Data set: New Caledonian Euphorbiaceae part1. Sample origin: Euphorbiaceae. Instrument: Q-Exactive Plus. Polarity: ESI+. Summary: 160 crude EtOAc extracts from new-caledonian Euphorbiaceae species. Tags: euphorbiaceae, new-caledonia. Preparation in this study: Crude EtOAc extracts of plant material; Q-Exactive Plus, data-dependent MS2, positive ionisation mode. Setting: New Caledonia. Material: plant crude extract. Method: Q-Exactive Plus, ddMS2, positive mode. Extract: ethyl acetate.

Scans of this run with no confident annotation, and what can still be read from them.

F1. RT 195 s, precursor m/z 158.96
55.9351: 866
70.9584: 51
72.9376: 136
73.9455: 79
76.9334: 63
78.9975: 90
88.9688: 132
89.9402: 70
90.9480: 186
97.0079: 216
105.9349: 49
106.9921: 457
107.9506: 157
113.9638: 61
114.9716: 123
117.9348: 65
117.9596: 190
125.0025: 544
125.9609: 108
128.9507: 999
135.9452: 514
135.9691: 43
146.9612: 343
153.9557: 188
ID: Likely inorganic or metal-containing ion. (p = 0.80)

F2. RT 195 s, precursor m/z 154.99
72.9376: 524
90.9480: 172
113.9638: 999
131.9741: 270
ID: Likely inorganic or metal-containing ion. (p = 0.80)

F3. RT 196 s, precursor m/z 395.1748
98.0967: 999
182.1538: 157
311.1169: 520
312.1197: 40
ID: Fragments with one fitting formula: 98.0967 C6H12N+. Formula: undetermined. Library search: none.

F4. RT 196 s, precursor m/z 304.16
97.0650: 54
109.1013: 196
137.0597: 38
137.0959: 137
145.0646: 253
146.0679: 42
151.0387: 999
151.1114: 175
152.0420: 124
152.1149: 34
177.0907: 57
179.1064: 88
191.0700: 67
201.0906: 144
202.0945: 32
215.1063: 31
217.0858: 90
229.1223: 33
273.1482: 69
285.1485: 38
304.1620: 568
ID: Fragments with one fitting formula: 97.0650 C6H9O+. Formula: undetermined. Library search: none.

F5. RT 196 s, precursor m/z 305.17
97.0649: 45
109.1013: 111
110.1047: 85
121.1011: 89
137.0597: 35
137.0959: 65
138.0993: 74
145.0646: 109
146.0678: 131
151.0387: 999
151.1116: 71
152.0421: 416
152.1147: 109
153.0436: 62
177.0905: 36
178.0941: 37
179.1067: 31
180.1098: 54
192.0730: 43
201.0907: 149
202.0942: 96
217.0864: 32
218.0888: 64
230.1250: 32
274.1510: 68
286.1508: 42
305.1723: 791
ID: Fragments with one fitting formula: 151.1116 C10H15O+, 137.0959 C9H13O+, 121.1011 C9H13+, 109.1013 C8H13+. Formula: undetermined. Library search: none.

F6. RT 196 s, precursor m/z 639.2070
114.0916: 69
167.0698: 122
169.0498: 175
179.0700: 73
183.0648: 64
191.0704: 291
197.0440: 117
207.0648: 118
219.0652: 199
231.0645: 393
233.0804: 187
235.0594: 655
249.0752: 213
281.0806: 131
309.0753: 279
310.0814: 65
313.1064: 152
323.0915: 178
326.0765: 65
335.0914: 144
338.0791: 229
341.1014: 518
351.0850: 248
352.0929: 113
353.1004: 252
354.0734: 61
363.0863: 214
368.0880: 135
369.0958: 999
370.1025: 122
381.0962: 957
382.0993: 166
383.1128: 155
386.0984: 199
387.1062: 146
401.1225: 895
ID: Fragments with one fitting formula: 169.0498 C8H9O4+, 114.0916 C6H12NO+. Formula: undetermined. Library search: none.

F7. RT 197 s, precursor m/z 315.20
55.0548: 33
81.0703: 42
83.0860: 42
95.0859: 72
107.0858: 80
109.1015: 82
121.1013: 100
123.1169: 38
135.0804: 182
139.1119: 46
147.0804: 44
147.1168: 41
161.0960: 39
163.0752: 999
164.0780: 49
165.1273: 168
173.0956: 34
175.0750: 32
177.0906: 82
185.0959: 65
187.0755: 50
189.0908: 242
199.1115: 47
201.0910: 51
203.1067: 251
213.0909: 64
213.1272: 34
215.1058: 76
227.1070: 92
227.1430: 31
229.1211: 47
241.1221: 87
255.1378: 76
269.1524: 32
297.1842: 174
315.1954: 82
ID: Reads as calcium adduct ion (CaC16H34NCl+). (p = 0.53)

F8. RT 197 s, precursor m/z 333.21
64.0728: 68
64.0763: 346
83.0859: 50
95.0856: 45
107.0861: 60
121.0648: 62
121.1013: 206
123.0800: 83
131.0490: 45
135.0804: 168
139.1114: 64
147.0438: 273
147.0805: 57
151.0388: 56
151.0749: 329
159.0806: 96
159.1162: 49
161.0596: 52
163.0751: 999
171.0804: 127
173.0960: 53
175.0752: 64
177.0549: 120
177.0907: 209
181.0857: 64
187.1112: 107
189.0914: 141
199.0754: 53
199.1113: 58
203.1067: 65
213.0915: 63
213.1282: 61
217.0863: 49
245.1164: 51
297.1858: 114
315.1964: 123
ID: Fragments with one fitting formula: 121.1013 C9H13+, 121.0648 C8H9O+, 107.0861 C8H11+, 83.0859 C6H11+. Formula: undetermined. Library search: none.

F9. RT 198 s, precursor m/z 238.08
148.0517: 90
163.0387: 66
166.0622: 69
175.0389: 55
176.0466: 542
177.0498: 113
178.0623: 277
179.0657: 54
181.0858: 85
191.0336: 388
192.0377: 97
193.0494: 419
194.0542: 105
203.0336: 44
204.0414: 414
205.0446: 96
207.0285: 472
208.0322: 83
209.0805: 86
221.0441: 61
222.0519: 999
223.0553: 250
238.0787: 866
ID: Tentative composition C12H13O5+. What was isolated is the M+1 isotope of that ion. (p = 0.66)

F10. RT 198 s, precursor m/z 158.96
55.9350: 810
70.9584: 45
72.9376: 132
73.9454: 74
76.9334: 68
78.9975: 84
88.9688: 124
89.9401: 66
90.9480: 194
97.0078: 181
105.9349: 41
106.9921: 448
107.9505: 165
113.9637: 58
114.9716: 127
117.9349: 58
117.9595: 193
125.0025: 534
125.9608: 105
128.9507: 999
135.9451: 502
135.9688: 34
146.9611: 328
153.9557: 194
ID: Likely inorganic or metal-containing ion. (p = 0.80)

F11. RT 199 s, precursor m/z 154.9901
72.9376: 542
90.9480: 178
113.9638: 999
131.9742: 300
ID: Likely inorganic or metal-containing ion. (p = 0.80)

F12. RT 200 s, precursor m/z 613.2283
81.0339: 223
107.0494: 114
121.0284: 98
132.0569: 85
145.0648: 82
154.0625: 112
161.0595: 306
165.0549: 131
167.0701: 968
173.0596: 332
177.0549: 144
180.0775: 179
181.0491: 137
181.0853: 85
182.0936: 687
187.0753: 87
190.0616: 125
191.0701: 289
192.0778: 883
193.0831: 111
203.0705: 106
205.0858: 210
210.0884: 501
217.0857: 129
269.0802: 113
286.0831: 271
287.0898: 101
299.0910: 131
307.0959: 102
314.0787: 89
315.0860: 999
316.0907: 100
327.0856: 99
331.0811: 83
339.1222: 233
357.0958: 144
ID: Fragments with one fitting formula: 107.0494 C7H7O+, 81.0339 C5H5O+. Formula: undetermined. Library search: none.

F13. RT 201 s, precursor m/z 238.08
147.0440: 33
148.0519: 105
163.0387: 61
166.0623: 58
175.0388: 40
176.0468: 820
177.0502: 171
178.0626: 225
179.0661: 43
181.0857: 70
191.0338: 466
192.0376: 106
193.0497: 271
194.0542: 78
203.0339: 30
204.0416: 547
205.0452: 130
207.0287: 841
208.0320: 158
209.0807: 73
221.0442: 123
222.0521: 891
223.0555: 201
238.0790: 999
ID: Tentative composition C12H13O5+. What was isolated is the M+1 isotope of that ion. (p = 0.72)

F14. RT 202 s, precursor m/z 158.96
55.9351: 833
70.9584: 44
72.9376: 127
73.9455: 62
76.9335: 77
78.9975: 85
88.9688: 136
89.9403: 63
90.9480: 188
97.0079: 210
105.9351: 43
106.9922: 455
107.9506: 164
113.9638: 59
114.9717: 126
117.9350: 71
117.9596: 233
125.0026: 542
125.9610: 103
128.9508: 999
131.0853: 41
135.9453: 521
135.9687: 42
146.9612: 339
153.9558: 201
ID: Likely inorganic or metal-containing ion. (p = 0.80)

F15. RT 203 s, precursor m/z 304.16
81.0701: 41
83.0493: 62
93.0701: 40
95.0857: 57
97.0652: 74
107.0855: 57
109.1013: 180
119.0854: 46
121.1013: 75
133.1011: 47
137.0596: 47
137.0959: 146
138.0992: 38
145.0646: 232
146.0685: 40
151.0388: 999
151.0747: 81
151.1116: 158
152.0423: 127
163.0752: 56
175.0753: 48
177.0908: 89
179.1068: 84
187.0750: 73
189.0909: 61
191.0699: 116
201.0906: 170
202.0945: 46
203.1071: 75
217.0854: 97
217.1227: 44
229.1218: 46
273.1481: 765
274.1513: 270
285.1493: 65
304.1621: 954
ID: Fragments with one fitting formula: 97.0652 C6H9O+, 95.0857 C7H11+, 83.0493 C5H7O+. Formula: undetermined. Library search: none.

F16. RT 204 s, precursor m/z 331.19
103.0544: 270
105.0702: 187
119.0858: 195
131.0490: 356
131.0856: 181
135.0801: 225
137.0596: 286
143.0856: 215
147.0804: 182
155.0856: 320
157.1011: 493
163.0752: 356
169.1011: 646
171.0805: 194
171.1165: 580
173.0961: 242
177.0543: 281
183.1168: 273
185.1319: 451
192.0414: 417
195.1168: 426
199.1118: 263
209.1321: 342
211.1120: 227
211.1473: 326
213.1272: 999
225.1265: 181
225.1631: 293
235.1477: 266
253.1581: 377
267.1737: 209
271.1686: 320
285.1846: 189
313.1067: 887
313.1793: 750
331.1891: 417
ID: Fragments with one fitting formula: 171.1165 C13H15+, 169.1011 C13H13+, 157.1011 C12H13+, 155.0856 C12H11+, 143.0856 C11H11+, 135.0801 C9H11O+, 131.0856 C10H11+, 119.0858 C9H11+, 105.0702 C8H9+, 103.0544 C8H7+. Formula: undetermined. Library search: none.
